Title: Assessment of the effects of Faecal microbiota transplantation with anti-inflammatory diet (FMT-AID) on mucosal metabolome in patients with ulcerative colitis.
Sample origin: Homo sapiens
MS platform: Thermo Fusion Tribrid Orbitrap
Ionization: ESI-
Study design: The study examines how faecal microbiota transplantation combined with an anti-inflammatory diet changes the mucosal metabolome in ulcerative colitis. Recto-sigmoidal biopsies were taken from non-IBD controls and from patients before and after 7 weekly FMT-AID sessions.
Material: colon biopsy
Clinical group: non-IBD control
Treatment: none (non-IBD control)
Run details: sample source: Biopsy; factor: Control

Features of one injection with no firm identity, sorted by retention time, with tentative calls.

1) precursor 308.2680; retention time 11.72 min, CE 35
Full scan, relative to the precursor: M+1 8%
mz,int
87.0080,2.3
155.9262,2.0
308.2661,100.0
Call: Ion formula probably C20H35O2-. The selected precursor is its M+1 isotope peak.

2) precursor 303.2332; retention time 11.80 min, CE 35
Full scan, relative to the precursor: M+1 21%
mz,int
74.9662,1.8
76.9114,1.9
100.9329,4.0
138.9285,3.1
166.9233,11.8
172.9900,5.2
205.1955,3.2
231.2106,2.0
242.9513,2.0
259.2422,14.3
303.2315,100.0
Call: Ion formula C20H31O2-; adduct and structure open.

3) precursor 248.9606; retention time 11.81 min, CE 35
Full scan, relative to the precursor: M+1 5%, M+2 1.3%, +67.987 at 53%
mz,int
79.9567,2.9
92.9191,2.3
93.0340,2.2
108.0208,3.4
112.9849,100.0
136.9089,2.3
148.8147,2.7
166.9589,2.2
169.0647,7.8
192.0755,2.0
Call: Reads as inorganic or metal-containing ion. A better scan would help confirm this. (p = 0.78)

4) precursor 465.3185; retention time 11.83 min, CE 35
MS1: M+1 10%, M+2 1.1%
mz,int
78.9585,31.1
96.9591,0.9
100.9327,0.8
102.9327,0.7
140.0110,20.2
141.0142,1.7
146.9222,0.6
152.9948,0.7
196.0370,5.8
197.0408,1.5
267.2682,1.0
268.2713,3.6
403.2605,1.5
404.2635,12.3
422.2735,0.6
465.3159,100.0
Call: Likely the lipid LPE O-18:1 (C23H48NO6P, [M-H]-). The selected precursor is its M+1 isotope peak. (p = 0.74)

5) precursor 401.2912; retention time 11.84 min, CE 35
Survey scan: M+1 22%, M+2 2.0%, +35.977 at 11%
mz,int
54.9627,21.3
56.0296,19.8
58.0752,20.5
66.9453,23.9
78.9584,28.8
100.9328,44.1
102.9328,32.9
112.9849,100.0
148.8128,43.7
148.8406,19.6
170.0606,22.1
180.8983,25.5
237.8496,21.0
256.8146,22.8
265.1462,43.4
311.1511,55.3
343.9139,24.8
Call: Ion formula probably C22H41O6-. Much of the strong signal is not assigned to this ion.

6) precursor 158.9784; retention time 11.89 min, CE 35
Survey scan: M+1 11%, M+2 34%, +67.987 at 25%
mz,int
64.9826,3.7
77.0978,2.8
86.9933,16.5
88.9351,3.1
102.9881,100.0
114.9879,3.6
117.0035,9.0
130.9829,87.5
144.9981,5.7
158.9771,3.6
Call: Reads as magnesium adduct ion (MgC3H3O6-). (p = 0.86)

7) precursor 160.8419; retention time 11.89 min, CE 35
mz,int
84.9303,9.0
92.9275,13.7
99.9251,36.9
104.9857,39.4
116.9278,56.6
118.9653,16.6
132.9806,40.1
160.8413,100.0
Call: Reads as inorganic or metal-containing ion. (p = 0.80)

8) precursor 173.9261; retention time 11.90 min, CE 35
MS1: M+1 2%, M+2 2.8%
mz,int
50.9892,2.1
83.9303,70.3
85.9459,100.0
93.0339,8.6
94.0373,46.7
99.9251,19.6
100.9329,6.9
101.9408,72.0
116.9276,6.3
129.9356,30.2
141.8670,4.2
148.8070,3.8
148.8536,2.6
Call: Reads as inorganic or metal-containing ion. (p = 0.80)

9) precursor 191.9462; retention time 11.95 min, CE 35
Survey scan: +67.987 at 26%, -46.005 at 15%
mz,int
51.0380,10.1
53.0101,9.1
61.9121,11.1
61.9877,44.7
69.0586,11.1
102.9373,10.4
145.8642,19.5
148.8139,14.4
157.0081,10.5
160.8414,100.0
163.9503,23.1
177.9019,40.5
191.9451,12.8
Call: Reads as inorganic or metal-containing ion. (p = 0.80)

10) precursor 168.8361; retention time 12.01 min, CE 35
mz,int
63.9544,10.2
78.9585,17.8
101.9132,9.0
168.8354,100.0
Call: Reads as inorganic or metal-containing ion. A better scan would help confirm this. (p = 0.78)

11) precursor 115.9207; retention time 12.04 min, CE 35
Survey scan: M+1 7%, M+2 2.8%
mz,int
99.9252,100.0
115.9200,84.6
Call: Reads as inorganic or metal-containing ion. A better scan would help confirm this. (p = 0.78)

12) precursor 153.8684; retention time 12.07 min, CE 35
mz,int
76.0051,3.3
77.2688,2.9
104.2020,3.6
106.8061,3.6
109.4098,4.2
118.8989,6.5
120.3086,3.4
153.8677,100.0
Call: Reads as inorganic or metal-containing ion. A better scan would help confirm this. (p = 0.78)

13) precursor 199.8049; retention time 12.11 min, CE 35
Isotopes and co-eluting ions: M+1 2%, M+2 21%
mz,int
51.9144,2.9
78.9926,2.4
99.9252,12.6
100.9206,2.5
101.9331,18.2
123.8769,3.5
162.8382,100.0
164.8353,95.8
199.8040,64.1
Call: Reads as inorganic or metal-containing ion. A better scan would help confirm this. (p = 0.78)

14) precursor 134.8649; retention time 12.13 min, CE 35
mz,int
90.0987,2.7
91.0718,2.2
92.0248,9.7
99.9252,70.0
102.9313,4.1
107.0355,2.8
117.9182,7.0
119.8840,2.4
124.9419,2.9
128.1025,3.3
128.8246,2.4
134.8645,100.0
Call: Reads as inorganic or metal-containing ion. (p = 0.80) The spectrum may be mixed.

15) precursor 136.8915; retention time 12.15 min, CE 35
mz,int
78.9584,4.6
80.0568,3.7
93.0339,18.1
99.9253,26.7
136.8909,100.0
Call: Reads as inorganic or metal-containing ion. A better scan would help confirm this. (p = 0.78)

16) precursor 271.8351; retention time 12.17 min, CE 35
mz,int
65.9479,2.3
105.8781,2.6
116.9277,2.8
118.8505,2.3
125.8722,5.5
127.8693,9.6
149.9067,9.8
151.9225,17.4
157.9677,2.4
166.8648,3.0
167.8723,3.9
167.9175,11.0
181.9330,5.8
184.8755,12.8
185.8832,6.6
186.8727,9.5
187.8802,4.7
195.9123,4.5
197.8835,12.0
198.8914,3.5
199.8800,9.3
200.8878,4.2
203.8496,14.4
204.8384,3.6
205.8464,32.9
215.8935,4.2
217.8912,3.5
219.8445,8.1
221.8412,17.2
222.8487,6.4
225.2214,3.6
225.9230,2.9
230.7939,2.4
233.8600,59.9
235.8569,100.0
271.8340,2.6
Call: Reads as inorganic or metal-containing ion. (p = 0.80)
